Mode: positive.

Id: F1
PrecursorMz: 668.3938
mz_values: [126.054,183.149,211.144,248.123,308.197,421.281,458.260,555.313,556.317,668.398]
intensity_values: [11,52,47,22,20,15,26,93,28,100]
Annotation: [M+H]+ of C31H53N7O9; a weak lead is CCC(C)C(N)C(=O)N1CCCC1C(=O)N1CCCC1C(=O)NC(CC(C)C)C(=O)NC(C(=O)NC(CCC(N)=O)C(=O)O)C(C)O or something close to it. Class: Polypeptides. RT = 4.3 min.
Peak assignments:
  126.054 = C6H8NO2+
  183.149 = C10H19N2O+
  668.398 = C31H54N7O9+ precursor
Candidates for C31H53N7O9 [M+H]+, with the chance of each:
  CCC(C)C(N)C(=O)N1CCCC1C(=O)N1CCCC1C(=O)NC(CC(C)C)C(=O)NC(C(=O)NC(CCC(N)=O)C(=O)O)C(C)O 0.37
  CCC(C)C(N)C(=O)N1CCCC1C(=O)N1CCCC1C(=O)NC(C(=O)NC(C(=O)NC(CCC(N)=O)C(=O)O)C(C)O)C(C)CC (in silico) 0.03
  other 0.60

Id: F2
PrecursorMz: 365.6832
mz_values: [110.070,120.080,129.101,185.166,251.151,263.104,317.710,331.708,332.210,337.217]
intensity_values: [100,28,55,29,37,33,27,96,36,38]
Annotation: Unknown. RT = 4.4 min

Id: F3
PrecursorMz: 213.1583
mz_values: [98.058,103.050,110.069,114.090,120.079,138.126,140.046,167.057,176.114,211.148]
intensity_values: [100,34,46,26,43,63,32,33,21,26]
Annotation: Ion formula probably C11H21N2O2+. A better scan would help confirm this. Some main peaks are unassigned, so the spectrum may be mixed. RT = 4.5 min

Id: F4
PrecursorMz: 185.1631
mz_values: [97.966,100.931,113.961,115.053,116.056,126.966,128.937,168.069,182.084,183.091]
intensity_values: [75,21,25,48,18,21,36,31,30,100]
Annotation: Ion formula probably C10H21N2O+. A better scan would help confirm this. Some main peaks are unassigned, so the spectrum may be mixed. RT = 4.5 min

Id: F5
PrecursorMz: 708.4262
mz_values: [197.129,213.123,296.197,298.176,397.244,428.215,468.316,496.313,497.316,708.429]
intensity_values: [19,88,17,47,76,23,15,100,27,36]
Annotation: Likely CC(C)C(NC(=O)C(NC(=O)C1CCCN1C(=O)C(N)C(C)O)C(C)C)C(=O)NC(C(=O)N1CCCC1C(=O)N1CCCC1C(=O)O)C(C)C or a close isomer (C34H57N7O9, [M+H]+). RT = 4.6 min.
Candidates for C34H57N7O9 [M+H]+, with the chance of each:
  CC(C)C(NC(=O)C(NC(=O)C1CCCN1C(=O)C(N)C(C)O)C(C)C)C(=O)NC(C(=O)N1CCCC1C(=O)N1CCCC1C(=O)O)C(C)C 0.78
  other 0.22

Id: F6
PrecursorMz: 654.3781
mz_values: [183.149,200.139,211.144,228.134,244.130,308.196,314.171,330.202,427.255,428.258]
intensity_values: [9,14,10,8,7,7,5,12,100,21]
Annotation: [M+H]+ of C30H51N7O9; a weak lead is CCC(C)C(NC(=O)C(N)CC(N)=O)C(=O)N1CCCC1C(=O)N1CCCC1C(=O)NC(CC(C)C)C(=O)NC(C(=O)O)C(C)O or something close to it. Class: Polypeptides. RT = 4.7 min.
Peak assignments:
  183.149 = C10H19N2O+
  211.144 = C11H19N2O2+
Candidates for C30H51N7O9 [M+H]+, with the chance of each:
  CCC(C)C(NC(=O)C(N)CC(N)=O)C(=O)N1CCCC1C(=O)N1CCCC1C(=O)NC(CC(C)C)C(=O)NC(C(=O)O)C(C)O 0.37
  CC(C)CC(NC(=O)C1CCCN1C(=O)C1CCCN1C(=O)C(CC(C)C)NC(=O)C(N)CC(N)=O)C(=O)NC(C(=O)O)C(C)O 0.06
  other 0.57

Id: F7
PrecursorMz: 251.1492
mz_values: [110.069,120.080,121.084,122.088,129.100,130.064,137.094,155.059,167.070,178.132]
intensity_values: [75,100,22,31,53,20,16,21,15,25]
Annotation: Candidate ion formulas, none certain: C12H19N4O2+ (score 0.20, explains 75%). RT = 4.7 min

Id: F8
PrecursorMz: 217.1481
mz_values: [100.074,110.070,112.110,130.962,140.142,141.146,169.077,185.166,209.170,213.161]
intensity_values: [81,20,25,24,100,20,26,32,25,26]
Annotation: Fragments with one fitting formula: 140.142 C9H18N+, 112.110 C7H14N+. RT = 4.8 min

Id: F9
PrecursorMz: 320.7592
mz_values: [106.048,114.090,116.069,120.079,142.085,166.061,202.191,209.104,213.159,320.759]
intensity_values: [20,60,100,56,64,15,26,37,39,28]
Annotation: Fragments with one fitting formula: 116.069 C5H10NO2+, 106.048 C3H8NO3+. RT = 4.8 min

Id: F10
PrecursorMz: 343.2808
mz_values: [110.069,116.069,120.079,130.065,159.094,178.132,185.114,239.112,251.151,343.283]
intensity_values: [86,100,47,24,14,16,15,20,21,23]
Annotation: Fragments with one fitting formula: 130.065 C9H8N+, 116.069 C5H10NO2+. Often a marker: 130.065 (indole methylene); isomers are possible. RT = 4.9 min

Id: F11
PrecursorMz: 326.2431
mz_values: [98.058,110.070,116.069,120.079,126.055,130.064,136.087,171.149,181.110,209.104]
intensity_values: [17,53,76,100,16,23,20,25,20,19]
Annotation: Fragments with one fitting formula: 116.069 C5H10NO2+. Candidate ion formulas, none certain: C17H32N3O3+ (score 0.28, explains 91%). RT = 4.9 min

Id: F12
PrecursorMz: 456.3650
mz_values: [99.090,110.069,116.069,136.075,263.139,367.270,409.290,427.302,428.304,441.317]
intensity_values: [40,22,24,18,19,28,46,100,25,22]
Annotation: Fragments with one fitting formula: 116.069 C5H10NO2+, 99.090 C5H11N2+. RT = 4.9 min

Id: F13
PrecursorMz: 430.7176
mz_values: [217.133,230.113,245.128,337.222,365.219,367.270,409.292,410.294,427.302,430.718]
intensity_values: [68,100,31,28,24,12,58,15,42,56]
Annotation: Unknown. RT = 5.0 min

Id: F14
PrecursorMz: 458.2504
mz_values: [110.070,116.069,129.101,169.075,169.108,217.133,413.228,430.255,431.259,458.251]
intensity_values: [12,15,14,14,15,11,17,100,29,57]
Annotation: Ion formula probably C22H32N7O4+. RT = 5.0 min.
Peak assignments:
  110.070 = C5H8N3+
  116.069 = C5H10NO2+
  129.101 = C6H13N2O+
  169.075 = C11H9N2+
  169.108 = C7H13N4O+
  217.133 = C13H17N2O+
  413.228 = C21H29N6O3+
  430.255 = C21H32N7O3+
  458.251 = C22H32N7O4+ precursor

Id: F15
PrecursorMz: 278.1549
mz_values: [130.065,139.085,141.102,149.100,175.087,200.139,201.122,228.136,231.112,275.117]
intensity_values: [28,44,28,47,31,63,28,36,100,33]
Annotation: Candidate ion formulas, none certain: C11H24N3O3S+ (score 0.22, explains 73%). RT = 5.0 min

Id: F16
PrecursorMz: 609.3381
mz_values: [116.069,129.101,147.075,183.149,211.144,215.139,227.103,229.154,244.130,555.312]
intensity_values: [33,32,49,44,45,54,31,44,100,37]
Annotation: Ion formula probably C32H45N6O6+. This ion alone may not settle the call. RT = 5.1 min.
Peak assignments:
  116.069 = C5H10NO2+
  129.101 = C6H13N2O+
  147.075 = C5H11N2O3+
  183.149 = C10H19N2O+
  555.312 = C30H43N4O6+

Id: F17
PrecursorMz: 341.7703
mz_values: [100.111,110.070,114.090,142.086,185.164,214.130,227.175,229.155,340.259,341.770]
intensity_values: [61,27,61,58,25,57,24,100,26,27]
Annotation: Fragments with one fitting formula: 100.111 C6H14N+. RT = 5.1 min

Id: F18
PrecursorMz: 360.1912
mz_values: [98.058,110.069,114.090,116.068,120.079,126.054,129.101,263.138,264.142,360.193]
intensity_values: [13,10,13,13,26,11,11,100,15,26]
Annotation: Likely formula C19H25N3O4 ([M+H]+, ion C19H26N3O4+). RT = 5.2 min.
Peak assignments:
  98.058 = C5H8NO+
  110.069 = C5H8N3+
  114.090 = C6H12NO+
  116.068 = C5H10NO2+
  120.079 = C8H10N+
  126.054 = C6H8NO2+
  129.101 = C6H13N2O+
  263.138 = C14H19N2O3+
Candidates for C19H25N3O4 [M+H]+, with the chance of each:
  Pro-Pro-Phe, O=C(O)C(Cc1ccccc1)NC(=O)C1CCCN1C(=O)C1CCCN1 0.43
  Phe-Pro-Pro, NC(Cc1ccccc1)C(=O)N1CCCC1C(=O)N1CCCC1C(=O)O 0.06
  other 0.51

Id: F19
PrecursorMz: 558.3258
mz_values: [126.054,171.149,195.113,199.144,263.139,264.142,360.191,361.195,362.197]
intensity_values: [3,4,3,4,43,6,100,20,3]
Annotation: Likely CC(C)C(N)C(=O)NC(C(=O)N1CCCC1C(=O)N1CCCC1C(=O)NC(Cc1ccccc1)C(=O)O)C(C)C or a close isomer (C29H43N5O6, [M+H]+). Class: Polypeptides. RT = 5.2 min.
Peak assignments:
  171.149 = C9H19N2O+
  199.144 = C10H19N2O2+
  360.191 = C19H26N3O4+
Candidates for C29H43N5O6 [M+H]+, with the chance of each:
  CC(C)C(N)C(=O)NC(C(=O)N1CCCC1C(=O)N1CCCC1C(=O)NC(Cc1ccccc1)C(=O)O)C(C)C 0.79
  other 0.21

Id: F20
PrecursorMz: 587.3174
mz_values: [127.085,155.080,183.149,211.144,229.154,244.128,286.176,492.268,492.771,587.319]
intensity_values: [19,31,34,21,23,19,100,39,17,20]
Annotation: Likely formula C29H42N6O7 ([M+H]+, ion C29H43N6O7+). Class: Polypeptides. A better scan would help confirm this. RT = 5.3 min.
Peak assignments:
  127.085 = C6H11N2O+
  155.080 = C7H11N2O2+
  183.149 = C10H19N2O+
  492.268 = C25H38N3O7+
  587.319 = C29H43N6O7+ precursor
Candidates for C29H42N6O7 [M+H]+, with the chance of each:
  CC(C)CC(NC(=O)C1CCCN1C(=O)C(Cc1ccccc1)NC(=O)C1CCCN1C(=O)CN)C(=O)NCC(=O)O (in silico) 0.10
  CCC(C)C(NC(=O)C1CCCN1C(=O)C(Cc1ccccc1)NC(=O)C1CCCN1C(=O)CN)C(=O)NCC(=O)O (in silico) 0.05
  other 0.85

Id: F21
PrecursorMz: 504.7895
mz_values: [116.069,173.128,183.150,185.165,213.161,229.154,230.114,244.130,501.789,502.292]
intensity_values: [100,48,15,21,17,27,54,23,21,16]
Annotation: Fragments with one fitting formula: 116.069 C5H10NO2+. RT = 5.3 min

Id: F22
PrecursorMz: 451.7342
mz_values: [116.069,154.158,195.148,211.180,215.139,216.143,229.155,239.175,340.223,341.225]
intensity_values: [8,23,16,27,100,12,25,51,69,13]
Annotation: Fragments with one fitting formula: 154.158 C10H20N+, 116.069 C5H10NO2+. RT = 5.4 min

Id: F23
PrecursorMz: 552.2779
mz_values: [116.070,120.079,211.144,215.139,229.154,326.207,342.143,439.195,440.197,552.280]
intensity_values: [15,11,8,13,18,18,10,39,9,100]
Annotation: Likely formula C27H39N5O6 ([M+Na]+, ion C27H39N5NaO6+). A better scan would help confirm this. RT = 5.5 min.
Peak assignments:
  116.070 = C5H10NO2+
  120.079 = C8H10N+
  552.280 = C27H39N5NaO6+ precursor
Candidates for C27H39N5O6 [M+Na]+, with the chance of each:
  CCC(C)C(NC(=O)C1CCCN1C(=O)C(Cc1ccccc1)NC(=O)C1CCCN1C(=O)CN)C(=O)O 0.09
  CC(C)CC(NC(=O)C1CCCN1C(=O)C(Cc1ccccc1)NC(=O)C1CCCN1C(=O)CN)C(=O)O 0.04
  other 0.87

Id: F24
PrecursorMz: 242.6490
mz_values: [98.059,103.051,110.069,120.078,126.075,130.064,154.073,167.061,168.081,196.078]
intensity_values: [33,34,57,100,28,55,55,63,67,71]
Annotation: No confident match or formula. RT = 5.5 min

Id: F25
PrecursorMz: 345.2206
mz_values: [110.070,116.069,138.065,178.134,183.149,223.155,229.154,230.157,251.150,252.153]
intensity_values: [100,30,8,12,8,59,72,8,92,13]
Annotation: Likely magnesium adduct ion: MgC13H34N2O5Na+. RT = 5.5 min

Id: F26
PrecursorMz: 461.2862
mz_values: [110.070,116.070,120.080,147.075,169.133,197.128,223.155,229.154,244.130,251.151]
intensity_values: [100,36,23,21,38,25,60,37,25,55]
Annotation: Fragments with one fitting formula: 116.070 C5H10NO2+. RT = 5.5 min

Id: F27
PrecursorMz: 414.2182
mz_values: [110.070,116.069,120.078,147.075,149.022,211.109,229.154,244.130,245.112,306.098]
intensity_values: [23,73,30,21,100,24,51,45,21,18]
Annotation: Fragments with one fitting formula: 116.069 C5H10NO2+. RT = 5.6 min

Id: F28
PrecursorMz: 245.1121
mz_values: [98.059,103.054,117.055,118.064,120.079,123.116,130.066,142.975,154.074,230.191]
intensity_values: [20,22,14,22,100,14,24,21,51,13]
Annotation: Ion formula probably C10H17N2O5+. This spectrum alone may not be enough to confirm it. RT = 5.6 min.
Peak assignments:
  98.059 = C5H8NO+
  103.054 = C8H7+
  117.055 = C5H9O3+
  118.064 = C8H8N+
  120.079 = C8H10N+
  123.116 = C9H15+

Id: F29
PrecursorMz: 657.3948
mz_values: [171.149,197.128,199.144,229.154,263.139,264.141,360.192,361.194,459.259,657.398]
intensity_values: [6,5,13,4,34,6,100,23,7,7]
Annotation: Likely CC(C)C(N)C(=O)NC(C(=O)NC(C(=O)N1CCCC1C(=O)N1CCCC1C(=O)NC(Cc1ccccc1)C(=O)O)C(C)C)C(C)C or a close isomer (C34H52N6O7, [M+H]+). Class: Polypeptides. RT = 5.6 min.
Peak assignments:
  171.149 = C9H19N2O+
  197.128 = C10H17N2O2+
  199.144 = C10H19N2O2+
  459.259 = C24H35N4O5+
  657.398 = C34H53N6O7+ precursor
Candidates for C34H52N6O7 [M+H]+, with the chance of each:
  CC(C)C(N)C(=O)NC(C(=O)NC(C(=O)N1CCCC1C(=O)N1CCCC1C(=O)NC(Cc1ccccc1)C(=O)O)C(C)C)C(C)C 0.72
  other 0.28

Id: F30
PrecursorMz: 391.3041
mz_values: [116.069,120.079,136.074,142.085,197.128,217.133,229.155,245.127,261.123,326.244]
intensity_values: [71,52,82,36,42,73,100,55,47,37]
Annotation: Fragments with one fitting formula: 116.069 C5H10NO2+. Candidate ion formulas, none certain: C22H39N4O2+ (score 0.10, explains 69%). RT = 5.7 min

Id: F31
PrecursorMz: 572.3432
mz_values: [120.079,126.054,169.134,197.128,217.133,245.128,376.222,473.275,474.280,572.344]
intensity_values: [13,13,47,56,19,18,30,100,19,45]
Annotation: [M+H]+ of C30H45N5O6; a weak lead is CC(C)CC(NC(=O)C(Cc1ccccc1)NC(=O)C1CCCN1C(=O)C1CCCN1C(=O)C(N)C(C)C)C(=O)O or something close to it. Class: Polypeptides. RT = 5.7 min.
Peak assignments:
  120.079 = C8H10N+
  126.054 = C6H8NO2+
  169.134 = C9H17N2O+
  197.128 = C10H17N2O2+
  217.133 = C13H17N2O+
  473.275 = C25H37N4O5+
  572.344 = C30H46N5O6+ precursor
Candidates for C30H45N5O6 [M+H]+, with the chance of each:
  CC(C)CC(NC(=O)C(Cc1ccccc1)NC(=O)C1CCCN1C(=O)C1CCCN1C(=O)C(N)C(C)C)C(=O)O 0.58
  other 0.42

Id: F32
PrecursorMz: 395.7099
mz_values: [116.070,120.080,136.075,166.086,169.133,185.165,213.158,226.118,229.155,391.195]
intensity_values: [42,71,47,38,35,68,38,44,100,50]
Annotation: Fragments with one fitting formula: 116.070 C5H10NO2+. RT = 5.8 min

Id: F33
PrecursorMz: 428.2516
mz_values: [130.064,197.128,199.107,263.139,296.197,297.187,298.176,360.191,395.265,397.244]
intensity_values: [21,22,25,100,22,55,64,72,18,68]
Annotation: Losses from the precursor: C5H8 to 360.191. RT = 5.8 min

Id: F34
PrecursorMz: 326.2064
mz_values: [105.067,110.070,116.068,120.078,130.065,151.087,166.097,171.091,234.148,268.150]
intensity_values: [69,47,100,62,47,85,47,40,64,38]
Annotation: Fragments with one fitting formula: 116.068 C5H10NO2+. Candidate ion formulas, none certain: C16H28N3O4+ (score 0.25, explains 83%). RT = 5.9 min

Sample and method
Species: Photorhabdus
Acquired on: impact
Study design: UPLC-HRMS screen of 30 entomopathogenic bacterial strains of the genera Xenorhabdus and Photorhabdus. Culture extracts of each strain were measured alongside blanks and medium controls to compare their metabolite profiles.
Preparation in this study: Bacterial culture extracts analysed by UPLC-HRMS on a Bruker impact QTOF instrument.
Data set: Xenorhabdus Photorhabdus GoetheUni
